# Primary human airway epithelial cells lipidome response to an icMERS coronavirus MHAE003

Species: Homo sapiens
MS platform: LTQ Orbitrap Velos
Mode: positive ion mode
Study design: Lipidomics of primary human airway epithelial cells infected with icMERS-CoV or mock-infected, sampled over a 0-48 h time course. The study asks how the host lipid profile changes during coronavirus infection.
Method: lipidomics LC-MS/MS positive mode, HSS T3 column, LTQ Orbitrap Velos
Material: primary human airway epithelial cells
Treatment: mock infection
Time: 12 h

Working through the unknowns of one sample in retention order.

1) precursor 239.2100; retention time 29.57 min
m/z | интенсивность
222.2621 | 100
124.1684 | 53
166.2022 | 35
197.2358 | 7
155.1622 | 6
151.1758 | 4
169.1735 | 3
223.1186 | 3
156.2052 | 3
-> Composition C14H27N2O+; not identified further. This scan alone may not settle the call. Some main peaks are unassigned, so the spectrum may be mixed.

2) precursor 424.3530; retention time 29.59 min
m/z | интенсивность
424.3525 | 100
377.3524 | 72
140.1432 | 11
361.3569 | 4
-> Formula candidates: C24H46N3O3+ 0.40. By mass alone: 140.1432 C9H18N+.

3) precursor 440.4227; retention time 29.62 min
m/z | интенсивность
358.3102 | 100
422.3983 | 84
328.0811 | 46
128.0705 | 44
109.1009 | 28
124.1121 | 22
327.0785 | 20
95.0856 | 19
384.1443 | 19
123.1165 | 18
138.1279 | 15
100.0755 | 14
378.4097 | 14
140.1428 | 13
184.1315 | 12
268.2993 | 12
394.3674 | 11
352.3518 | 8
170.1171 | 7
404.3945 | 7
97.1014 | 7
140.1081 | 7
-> By mass alone: 140.1428 C9H18N+, 138.1279 C9H16N+, 124.1121 C8H14N+, 123.1165 C9H15+, 109.1009 C8H13+, 97.1014 C7H13+, 95.0856 C7H11+.

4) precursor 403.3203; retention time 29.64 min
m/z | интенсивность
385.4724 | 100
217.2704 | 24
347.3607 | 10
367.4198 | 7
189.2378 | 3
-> Best ion formula, uncertain: C26H43O3+. This scan alone may not settle the call. Some main peaks are unassigned, so the spectrum may be mixed.

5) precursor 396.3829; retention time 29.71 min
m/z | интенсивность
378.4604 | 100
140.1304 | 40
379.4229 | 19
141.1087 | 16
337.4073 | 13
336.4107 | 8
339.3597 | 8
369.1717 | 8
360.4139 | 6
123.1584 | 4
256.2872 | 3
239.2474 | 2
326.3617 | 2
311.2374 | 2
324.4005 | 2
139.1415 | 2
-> Composition C25H50NO2+; not identified further. This scan alone may not settle the call.

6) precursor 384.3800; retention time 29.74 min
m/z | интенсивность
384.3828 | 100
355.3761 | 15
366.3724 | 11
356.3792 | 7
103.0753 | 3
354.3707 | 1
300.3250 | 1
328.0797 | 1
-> Best ion formula, uncertain: C24H50NO2+.

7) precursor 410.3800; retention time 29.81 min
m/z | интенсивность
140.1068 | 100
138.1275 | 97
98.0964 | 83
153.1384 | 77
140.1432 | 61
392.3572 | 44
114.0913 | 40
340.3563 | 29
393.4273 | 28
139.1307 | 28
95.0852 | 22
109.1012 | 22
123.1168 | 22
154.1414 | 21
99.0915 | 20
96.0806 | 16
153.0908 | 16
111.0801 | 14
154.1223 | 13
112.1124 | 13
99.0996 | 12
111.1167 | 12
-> By mass alone: 153.1384 C9H17N2+, 140.1432 C9H18N+, 138.1275 C9H16N+, 123.1168 C9H15+, 112.1124 C7H14N+, 111.1167 C8H15+, 109.1012 C8H13+, 99.0915 C5H11N2+, 98.0964 C6H12N+, 96.0806 C6H10N+, 95.0852 C7H11+.

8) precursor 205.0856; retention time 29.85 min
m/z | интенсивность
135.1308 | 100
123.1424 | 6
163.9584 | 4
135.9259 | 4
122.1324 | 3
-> Composition C12H13O3+; not identified further. This scan alone may not settle the call. Some main peaks are unassigned, so the spectrum may be mixed.
